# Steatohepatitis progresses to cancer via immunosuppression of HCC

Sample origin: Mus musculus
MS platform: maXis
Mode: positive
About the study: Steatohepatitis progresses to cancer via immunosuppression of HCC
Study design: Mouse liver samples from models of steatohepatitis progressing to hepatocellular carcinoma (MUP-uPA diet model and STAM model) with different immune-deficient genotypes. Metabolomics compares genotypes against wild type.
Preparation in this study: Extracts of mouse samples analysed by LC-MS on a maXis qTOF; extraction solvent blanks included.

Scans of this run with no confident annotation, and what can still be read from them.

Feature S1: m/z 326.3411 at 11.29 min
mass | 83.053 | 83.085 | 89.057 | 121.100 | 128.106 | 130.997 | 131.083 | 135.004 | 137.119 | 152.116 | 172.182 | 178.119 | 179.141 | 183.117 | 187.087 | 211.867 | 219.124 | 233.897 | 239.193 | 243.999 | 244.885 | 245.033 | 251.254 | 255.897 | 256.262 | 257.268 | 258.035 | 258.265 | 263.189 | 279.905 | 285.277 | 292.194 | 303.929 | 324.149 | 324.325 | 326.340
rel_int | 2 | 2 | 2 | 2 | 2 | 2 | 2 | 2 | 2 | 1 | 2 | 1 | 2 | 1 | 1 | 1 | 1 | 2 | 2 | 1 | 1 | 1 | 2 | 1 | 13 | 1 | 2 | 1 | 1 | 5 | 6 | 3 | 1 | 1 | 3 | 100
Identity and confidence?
Tentative composition C21H44NO+.

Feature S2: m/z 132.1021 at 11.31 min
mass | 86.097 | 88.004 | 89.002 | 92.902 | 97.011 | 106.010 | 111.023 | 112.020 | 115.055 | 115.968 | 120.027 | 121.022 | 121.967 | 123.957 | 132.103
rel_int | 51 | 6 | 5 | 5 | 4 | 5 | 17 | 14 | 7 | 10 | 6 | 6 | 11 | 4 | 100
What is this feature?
Composition C6H14NO2+; not identified further. This scan alone may not settle the call.

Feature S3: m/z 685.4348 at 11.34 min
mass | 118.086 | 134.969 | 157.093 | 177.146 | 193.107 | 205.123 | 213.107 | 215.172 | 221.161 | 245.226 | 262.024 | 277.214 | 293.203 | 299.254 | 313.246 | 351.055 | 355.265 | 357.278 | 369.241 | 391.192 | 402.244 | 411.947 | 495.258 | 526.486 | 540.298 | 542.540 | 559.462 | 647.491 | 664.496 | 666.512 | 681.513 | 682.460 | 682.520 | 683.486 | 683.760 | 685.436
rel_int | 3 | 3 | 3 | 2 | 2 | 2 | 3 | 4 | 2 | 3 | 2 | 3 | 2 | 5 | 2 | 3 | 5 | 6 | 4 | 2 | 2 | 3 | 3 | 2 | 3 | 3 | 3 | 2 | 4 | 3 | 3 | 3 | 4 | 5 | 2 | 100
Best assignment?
Composition C42H63NaO4P+; not identified further. This ion alone may not settle the call.

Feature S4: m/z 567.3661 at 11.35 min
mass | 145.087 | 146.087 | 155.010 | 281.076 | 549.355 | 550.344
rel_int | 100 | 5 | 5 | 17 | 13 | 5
annotation | C7H13O3+ | - | C3H8O5P+ | - | C28H54O8P+ (H2O lost) | -
Which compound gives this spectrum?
Tentative composition C28H56O9P+.

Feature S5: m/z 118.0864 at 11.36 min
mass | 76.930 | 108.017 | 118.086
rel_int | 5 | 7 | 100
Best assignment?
Composition C5H12NO2+; not identified further.

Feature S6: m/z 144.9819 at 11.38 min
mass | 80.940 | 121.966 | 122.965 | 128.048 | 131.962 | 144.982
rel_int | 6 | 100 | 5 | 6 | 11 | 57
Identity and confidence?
Reads as inorganic or metal-containing ion.

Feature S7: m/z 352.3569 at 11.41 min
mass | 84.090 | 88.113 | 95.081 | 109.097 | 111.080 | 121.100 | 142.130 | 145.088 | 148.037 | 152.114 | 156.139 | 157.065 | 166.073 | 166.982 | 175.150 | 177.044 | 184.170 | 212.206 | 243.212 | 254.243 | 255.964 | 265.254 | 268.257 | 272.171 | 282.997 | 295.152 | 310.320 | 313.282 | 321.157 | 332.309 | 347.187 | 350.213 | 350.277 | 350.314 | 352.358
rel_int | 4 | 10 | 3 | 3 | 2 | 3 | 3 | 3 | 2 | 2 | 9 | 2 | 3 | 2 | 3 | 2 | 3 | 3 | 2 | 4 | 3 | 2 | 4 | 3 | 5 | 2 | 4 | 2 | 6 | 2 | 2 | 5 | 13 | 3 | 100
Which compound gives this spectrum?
Tentative composition C23H46NO+.

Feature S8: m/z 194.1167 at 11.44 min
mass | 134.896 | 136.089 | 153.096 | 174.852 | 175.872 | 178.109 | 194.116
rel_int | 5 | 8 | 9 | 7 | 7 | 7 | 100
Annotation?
Tentative composition C11H16NO2+. This scan alone may not settle the call.

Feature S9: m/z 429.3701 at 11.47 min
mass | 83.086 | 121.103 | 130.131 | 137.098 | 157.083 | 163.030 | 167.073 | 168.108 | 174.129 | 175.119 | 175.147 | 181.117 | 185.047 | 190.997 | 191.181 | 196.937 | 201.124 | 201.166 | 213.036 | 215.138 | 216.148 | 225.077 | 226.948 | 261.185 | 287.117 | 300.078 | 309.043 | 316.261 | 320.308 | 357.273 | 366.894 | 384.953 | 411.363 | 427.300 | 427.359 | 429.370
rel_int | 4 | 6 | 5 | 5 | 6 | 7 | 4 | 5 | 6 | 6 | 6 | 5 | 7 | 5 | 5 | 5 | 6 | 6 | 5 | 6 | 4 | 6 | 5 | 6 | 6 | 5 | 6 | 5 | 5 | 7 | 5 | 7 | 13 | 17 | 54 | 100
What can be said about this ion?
Composition C29H49O2+; not identified further. This scan alone may not settle the call.

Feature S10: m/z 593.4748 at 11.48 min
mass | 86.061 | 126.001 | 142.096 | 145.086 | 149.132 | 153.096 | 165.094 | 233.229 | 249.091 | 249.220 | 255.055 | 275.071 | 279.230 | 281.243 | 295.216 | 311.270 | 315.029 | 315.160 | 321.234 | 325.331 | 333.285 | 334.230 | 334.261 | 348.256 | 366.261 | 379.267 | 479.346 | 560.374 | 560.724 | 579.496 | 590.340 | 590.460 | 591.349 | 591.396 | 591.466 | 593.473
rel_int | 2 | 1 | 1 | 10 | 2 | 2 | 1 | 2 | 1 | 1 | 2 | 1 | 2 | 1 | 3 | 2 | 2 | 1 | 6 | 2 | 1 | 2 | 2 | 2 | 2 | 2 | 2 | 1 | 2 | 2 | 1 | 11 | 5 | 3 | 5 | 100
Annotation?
Tentative composition C36H65O6+. This scan alone may not settle the call.

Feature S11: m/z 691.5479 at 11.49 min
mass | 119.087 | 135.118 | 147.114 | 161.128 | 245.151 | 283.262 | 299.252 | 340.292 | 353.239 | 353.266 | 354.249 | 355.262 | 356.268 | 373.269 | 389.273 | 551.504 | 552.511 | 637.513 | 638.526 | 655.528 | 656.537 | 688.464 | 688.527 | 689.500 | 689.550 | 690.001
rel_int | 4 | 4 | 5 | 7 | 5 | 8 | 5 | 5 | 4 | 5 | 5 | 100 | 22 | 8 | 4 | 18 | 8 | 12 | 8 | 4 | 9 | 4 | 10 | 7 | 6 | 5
annotation | - | - | - | - | - | C18H35O2+ | - | - | - | - | - | C24H35O2+ | - | - | - | C35H67O4+ | - | - | - | C42H71O5+ (2 H2O lost) | - | - | - | - | - | -
Which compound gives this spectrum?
Tentative composition C42H75O7+. This scan alone may not settle the call.

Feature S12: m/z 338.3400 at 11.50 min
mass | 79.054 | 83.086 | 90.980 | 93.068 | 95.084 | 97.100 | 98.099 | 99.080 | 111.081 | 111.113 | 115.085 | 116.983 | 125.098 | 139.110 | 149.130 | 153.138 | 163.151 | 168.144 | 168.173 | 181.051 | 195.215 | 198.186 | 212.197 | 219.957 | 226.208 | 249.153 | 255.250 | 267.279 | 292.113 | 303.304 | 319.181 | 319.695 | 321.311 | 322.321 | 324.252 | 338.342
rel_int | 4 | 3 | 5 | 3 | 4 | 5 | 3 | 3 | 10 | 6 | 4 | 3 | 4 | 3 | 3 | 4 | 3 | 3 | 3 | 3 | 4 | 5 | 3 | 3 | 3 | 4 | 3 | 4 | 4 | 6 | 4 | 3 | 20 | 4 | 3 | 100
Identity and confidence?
Composition C22H44NO+; not identified further. This scan alone may not settle the call.

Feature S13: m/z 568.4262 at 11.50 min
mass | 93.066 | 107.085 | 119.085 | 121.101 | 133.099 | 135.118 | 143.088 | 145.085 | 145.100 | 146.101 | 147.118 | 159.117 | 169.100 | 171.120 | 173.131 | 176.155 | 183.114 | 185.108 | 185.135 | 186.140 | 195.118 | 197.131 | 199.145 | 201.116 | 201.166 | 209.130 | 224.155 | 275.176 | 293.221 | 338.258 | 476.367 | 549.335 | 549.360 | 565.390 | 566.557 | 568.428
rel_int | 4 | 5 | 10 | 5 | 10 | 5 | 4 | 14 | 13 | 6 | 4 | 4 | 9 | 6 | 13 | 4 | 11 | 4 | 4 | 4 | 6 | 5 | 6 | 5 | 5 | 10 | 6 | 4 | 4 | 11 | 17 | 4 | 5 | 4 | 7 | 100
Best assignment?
By mass alone: 169.100 C13H13+, 159.117 C12H15+, 121.101 C9H13+, 119.085 C9H11+, 107.085 C8H11+. Formula: undetermined. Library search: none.

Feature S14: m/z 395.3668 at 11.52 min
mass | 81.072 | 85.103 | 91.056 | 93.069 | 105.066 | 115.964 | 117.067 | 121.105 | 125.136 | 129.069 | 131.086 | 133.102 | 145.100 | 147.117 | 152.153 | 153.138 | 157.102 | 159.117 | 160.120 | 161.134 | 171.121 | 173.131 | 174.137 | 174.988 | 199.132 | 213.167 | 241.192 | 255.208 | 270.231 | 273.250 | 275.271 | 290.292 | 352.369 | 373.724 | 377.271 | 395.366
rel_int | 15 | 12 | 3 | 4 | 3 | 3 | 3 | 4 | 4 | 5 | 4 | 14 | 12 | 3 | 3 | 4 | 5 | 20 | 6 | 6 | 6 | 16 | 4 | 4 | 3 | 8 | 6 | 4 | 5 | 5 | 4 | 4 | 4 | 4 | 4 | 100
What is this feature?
Tentative composition C29H47+. This scan alone may not settle the call.

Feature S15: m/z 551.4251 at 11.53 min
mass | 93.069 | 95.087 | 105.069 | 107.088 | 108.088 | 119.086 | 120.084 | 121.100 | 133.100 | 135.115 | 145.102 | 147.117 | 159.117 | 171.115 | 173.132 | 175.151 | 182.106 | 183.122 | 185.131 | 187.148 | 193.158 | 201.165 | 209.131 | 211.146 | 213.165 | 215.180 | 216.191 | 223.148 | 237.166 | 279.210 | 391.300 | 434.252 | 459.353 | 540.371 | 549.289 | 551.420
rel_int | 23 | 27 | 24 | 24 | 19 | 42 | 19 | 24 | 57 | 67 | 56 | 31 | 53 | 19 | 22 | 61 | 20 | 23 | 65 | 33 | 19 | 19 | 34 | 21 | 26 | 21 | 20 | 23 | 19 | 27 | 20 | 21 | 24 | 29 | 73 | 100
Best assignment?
Tentative composition C40H55O+. This scan alone may not settle the call.
